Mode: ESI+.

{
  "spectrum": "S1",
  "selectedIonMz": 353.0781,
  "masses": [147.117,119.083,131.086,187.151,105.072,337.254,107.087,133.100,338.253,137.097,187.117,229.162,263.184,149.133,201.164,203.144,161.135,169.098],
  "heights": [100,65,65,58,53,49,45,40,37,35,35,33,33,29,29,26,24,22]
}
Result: Small ions: 149.133 C11H17+, 147.117 C11H15+, 131.086 C10H11+. Retention 8.1 min. CE 15.

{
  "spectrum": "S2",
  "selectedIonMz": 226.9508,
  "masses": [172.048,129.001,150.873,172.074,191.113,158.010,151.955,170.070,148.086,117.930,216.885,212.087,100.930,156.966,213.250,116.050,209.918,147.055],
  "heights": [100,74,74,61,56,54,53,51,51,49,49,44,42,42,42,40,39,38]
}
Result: No annotation. Retention 10.8 min. CE 15.

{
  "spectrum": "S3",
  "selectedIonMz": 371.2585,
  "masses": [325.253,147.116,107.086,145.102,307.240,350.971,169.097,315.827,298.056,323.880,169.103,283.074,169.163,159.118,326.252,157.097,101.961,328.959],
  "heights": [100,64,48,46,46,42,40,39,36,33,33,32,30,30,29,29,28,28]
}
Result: Ion formula probably C24H35O3+. Some main peaks are unassigned, so the spectrum may be mixed. Retention 7.8 min. CE 15.

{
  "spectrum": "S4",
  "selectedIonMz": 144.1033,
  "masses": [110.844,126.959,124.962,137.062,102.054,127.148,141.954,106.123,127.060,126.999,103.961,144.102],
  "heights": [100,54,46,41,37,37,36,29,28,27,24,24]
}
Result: Unassigned. Retention 11.0 min. CE 15.

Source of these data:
Instrument: Waters SYNAPT G2-S
